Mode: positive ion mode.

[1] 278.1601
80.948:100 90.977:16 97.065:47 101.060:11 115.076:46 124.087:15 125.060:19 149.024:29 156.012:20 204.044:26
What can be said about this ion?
Tentative composition C12H24NO6+. This ion alone may not settle the call. tR 217 s.

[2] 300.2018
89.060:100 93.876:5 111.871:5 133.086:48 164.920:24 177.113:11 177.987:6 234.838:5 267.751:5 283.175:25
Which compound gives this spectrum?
Likely Hexaethylene glycol, OCCOCCOCCOCCOCCOCCO (C12H26O7, [M+NH4]+). A better scan would help confirm this. tR 172 s.
Possible structures for C12H26O7 [M+NH4]+ (probability): Hexaethylene glycol, OCCOCCOCCOCCOCCOCCO, p=88% | not listed, p=12%
Peaks: 89.060 C4H9O2+ (*CCOCCO) | 133.086 C6H13O3+ (*CCOCCOCCO) | 283.175 C12H27O7+ loss of NH3

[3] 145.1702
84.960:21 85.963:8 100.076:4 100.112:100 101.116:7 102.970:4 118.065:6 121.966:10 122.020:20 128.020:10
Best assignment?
C8H21N2+; most likely C8H20N2 as [M+H]+. No structure assigned. tR 92 s.
Peaks: 100.112 C6H14N+ loss of C2H7N

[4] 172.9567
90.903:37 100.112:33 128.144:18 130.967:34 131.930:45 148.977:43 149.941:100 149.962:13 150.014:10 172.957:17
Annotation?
Reads as inorganic or metal-containing ion. tR 40 s.

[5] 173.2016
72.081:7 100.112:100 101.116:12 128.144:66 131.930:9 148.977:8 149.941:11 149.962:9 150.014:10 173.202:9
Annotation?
C10H25N2+; most likely C10H24N2 as [M+H]+. No structure assigned. This spectrum alone may not be enough to confirm it. tR 30 s.
Peaks: 72.081 C4H10N+ | 100.112 C6H14N+ loss of C4H11N | 128.144 C8H18N+ loss of C2H7N | 173.202 C10H25N2+ (precursor)

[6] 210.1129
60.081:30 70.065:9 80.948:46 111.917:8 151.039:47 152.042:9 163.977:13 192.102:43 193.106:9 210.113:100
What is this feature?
Tentative composition C11H16NO3+. tR 43 s.
Peaks: 60.081 C3H10N+ | 70.065 C4H8N+ | 151.039 C8H7O3+ loss of C3H9N | 192.102 C11H14NO2+ loss of H2O | 210.113 C11H16NO3+ (precursor)

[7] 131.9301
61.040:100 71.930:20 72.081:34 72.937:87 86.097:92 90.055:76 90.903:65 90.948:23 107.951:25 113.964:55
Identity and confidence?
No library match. No formula scored well. tR 40 s.

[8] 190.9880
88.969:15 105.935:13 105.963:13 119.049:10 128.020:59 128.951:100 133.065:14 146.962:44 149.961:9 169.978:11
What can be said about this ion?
Reads as inorganic or metal-containing ion. tR 46 s.

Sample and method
Instrument: Q Exactive
Run type: blank
Study: Nicotine Feeding Response Metabolomics
